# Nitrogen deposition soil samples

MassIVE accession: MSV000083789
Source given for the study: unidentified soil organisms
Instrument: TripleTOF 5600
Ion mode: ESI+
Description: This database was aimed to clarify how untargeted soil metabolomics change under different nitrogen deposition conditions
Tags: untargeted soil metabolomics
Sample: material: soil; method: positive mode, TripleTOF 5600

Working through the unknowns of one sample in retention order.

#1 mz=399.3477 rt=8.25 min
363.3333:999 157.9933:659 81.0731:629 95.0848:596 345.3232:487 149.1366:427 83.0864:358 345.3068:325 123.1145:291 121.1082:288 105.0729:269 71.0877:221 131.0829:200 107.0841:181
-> Ion formula probably C24H47O4+. This scan alone may not settle the call.

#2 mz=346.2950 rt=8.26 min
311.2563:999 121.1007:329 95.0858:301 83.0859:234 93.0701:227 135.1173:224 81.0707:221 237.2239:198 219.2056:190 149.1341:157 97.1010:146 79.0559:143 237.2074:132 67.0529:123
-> Main product ions: 311.2563 C19H35O3+, 121.1007 C9H13+, 95.0858 C7H11+, 83.0859 C6H11+. Ion C19H40NO4+, likely [M+NH4]+ of C19H36O4; structure open.

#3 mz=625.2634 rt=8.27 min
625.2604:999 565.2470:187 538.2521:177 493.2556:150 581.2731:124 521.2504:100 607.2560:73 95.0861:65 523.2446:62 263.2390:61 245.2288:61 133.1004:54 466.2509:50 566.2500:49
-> Precursor loses H2O to 607.2560, CO2 to 581.2731. Small ions: 95.0861 C7H11+.

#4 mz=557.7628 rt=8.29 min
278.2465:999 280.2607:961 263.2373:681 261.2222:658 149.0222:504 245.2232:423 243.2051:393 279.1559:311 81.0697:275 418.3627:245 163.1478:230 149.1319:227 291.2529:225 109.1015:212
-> Small ions: 109.1015 C8H13+.

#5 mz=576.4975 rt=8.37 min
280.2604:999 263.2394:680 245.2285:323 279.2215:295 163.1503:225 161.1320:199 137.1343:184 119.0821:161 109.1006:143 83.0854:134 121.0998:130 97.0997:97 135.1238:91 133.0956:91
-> Small ions: 97.0997 C7H13+, 83.0854 C6H11+.

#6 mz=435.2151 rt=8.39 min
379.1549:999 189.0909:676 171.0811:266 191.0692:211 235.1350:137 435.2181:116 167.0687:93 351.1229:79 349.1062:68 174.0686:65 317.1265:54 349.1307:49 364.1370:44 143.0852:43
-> Precursor loses C4H8 to 379.1549.

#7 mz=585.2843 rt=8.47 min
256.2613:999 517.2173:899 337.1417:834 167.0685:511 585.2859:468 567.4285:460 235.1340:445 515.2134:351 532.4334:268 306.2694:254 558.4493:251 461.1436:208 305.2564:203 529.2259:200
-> Unassigned.

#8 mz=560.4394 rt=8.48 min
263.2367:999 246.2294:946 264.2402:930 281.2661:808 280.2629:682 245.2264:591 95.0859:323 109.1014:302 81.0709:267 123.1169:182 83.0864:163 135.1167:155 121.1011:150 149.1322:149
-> Small ions: 109.1014 C8H13+, 95.0859 C7H11+, 81.0709 C6H9+.

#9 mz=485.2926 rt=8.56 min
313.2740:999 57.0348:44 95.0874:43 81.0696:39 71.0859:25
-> Fragments: 313.2740 C19H37O3+, 57.0348 C3H5O+. A weak lead: LPG 16:0, C22H45O9P, [M+H]+.

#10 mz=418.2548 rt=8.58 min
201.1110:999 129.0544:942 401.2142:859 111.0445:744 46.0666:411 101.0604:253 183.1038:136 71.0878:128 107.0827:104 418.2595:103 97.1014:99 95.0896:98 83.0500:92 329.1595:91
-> Ranked ion formulas (unconfirmed): C19H36N3O7+ (91% of fragment height). Small ions: 97.1014 C7H13+, 46.0666 C2H8N+.

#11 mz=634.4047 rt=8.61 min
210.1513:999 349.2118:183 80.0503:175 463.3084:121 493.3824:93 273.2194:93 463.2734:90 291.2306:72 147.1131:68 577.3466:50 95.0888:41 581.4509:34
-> Ranked ion formulas (unconfirmed): C30H62NNaO9P+ (91% of fragment height). Small ions: 80.0503 C5H6N+.

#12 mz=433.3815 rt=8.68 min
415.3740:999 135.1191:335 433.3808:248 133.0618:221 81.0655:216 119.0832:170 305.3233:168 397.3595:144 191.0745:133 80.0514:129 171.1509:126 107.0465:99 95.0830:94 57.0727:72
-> Ion formula probably C25H51O5+. What was isolated is the M+2 isotope of that ion.

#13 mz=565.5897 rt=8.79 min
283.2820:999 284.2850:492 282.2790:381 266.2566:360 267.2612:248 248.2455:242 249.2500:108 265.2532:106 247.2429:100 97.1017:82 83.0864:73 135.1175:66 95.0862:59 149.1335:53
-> Small ions: 135.1175 C10H15+, 97.1017 C7H13+, 83.0864 C6H11+.

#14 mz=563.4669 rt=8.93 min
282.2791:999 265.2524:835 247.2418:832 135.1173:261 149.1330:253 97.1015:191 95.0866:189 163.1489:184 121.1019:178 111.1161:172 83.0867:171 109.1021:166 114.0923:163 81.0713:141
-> Small ions: 149.1330 C11H17+, 135.1173 C10H15+, 97.1015 C7H13+.

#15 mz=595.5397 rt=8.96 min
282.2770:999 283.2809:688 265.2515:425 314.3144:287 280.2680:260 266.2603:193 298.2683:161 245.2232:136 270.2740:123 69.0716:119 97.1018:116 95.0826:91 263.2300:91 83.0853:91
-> Fragments: 282.2770 C18H36NO+, 265.2515 C18H33O+, 245.2232 C13H29N2O2+. Ion formula probably C36H71N2O4+.

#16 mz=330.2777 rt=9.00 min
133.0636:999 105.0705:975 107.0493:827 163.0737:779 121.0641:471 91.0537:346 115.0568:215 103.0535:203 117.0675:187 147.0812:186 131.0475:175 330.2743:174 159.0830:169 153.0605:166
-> A weak lead: FA 20:2 amide, C20H37NO, [M+Na]+. This ion alone may not settle the call.

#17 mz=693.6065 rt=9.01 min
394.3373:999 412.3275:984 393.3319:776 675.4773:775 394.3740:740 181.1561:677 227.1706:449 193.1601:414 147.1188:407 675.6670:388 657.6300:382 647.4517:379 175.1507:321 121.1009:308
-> Precursor loses HCl to 657.6300.

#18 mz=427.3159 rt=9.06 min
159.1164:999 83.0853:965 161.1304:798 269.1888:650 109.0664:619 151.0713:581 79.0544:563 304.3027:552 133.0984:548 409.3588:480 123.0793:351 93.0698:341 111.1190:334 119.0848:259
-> Small ions: 109.0664 C7H9O+, 83.0853 C6H11+, 79.0544 C6H7+.

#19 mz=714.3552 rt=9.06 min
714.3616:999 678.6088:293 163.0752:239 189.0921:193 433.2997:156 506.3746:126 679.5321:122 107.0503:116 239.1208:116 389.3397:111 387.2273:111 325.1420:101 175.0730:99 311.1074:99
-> Unknown.

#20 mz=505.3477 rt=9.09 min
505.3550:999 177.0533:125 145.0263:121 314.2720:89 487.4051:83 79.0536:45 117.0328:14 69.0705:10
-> Ion formula probably C30H49O6+. This scan alone may not settle the call.

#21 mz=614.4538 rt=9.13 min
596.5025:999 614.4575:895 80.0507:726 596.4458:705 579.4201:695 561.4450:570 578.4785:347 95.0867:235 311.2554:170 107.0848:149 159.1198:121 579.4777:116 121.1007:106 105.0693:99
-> Ion formula probably C32H65NNaO8+. This ion alone may not settle the call.

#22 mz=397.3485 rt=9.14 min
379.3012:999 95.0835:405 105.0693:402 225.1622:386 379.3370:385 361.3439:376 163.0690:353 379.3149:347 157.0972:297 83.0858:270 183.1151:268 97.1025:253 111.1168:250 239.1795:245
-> Precursor loses H2O to 379.3370. Small ions: 111.1168 C8H15+, 97.1025 C7H13+, 83.0858 C6H11+.

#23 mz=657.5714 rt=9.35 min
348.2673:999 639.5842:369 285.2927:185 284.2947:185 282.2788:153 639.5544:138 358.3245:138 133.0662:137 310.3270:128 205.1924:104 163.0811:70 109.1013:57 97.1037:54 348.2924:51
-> Ion formula probably C40H78KN2O2+. This ion alone may not settle the call.

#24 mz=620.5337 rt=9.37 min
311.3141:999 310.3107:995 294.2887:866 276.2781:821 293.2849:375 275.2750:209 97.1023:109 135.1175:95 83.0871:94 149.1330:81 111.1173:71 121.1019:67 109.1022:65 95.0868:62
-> Small ions: 135.1175 C10H15+, 97.1023 C7H13+, 83.0871 C6H11+.

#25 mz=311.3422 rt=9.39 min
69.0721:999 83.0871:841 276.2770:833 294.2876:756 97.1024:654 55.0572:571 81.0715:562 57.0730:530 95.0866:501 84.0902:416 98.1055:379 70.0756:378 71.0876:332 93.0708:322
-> Small ions: 97.1024 C7H13+, 95.0866 C7H11+, 83.0871 C6H11+.

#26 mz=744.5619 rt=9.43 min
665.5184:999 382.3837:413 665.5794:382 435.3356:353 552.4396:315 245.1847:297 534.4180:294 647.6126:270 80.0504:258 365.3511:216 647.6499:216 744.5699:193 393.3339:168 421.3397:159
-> Small ions: 80.0504 C5H6N+.

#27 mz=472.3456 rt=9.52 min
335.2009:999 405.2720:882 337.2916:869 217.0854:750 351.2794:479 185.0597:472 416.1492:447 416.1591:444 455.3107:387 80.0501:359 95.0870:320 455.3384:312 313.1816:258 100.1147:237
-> Ranked ion formulas (unconfirmed): C26H50NO4S+ (67% of fragment height). Small ions: 95.0870 C7H11+, 80.0501 C5H6N+.

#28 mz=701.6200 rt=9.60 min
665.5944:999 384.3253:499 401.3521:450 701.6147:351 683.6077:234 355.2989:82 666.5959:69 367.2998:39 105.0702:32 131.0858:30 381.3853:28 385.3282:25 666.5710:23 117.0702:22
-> Fragments: 665.5944 C44H77N2O2+, 401.3521 C26H45N2O+, 384.3253 C26H42NO+. [M+H]+ of C44H80N2O4; a weak lead is CCCCCCC(O)CCCCCCCCCCC(=O)NCc1cccc(CNC(=O)CCCCCCCCCCC(O)CCCCCC)c1 or something close to it. Likely class: Fatty Acyls.
Candidates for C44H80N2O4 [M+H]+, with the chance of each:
CCCCCCC(O)CCCCCCCCCCC(=O)NCc1cccc(CNC(=O)CCCCCCCCCCC(O)CCCCCC)c1 0.55
CCCCCCC(O)CCCCCCCCCCC(=O)NCc1ccc(CNC(=O)CCCCCCCCCCC(O)CCCCCC)cc1 0.05
something else 0.40

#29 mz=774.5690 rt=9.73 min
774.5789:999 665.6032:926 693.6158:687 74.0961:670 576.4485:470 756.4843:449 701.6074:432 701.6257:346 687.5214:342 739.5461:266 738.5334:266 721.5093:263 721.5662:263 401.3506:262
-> Small ions: 74.0961 C4H12N+.
